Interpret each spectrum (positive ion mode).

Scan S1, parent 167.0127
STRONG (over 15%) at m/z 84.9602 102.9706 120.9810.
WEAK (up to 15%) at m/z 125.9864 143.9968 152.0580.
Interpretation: Likely inorganic or metal-containing ion. Estimated probability 0.80. RT = 13.7 min

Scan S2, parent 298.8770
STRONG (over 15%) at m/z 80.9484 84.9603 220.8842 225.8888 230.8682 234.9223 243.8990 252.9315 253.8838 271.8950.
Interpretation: Likely inorganic or metal-containing ion. Estimated probability 0.80. RT = 13.2 min

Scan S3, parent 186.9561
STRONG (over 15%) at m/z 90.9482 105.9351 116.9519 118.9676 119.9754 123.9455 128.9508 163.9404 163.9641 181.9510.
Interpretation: Likely inorganic or metal-containing ion. Estimated probability 0.80. RT = 13.3 min

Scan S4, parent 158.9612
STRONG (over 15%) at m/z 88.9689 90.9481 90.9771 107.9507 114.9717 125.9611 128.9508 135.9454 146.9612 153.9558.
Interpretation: Likely inorganic or metal-containing ion. Estimated probability 0.80. RT = 13.8 min

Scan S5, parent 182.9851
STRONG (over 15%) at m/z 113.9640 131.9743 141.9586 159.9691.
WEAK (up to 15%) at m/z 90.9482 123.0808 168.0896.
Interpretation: Likely inorganic or metal-containing ion. Estimated probability 0.80. RT = 14.4 min

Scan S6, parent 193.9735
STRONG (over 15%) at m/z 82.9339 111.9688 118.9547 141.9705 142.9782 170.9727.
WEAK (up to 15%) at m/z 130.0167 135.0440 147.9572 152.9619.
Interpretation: Likely inorganic or metal-containing ion. This scan alone may not settle the call. Estimated probability 0.78. RT = 13.3 min

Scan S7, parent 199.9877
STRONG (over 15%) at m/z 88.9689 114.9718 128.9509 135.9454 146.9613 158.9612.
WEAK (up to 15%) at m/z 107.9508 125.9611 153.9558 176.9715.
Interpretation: Likely inorganic or metal-containing ion. Estimated probability 0.80. RT = 13.2 min

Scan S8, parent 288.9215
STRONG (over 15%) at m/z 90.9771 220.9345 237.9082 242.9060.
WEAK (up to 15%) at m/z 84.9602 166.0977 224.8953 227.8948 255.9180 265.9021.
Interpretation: Likely inorganic or metal-containing ion. Estimated probability 0.80. RT = 13.2 min

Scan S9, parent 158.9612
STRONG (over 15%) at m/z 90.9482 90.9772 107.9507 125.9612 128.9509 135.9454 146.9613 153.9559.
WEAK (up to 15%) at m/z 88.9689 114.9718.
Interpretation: Likely inorganic or metal-containing ion. Estimated probability 0.80. RT = 14.3 min

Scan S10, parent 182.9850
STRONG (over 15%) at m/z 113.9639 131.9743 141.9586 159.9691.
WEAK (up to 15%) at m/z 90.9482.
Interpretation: Likely inorganic or metal-containing ion. Estimated probability 0.80. RT = 13.4 min

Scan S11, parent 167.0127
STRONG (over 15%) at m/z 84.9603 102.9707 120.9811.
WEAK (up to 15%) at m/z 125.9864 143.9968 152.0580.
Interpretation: Likely inorganic or metal-containing ion. Estimated probability 0.80. RT = 14.9 min

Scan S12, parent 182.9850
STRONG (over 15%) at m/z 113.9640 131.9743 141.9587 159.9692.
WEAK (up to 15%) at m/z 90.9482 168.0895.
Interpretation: Likely inorganic or metal-containing ion. Estimated probability 0.80. RT = 13.8 min

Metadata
Source given for the study: environmental samples
Instrument: Q Exactive
Extract: PPL solid-phase extraction
Method: positive mode
Material: seawater dissolved organic matter
Title: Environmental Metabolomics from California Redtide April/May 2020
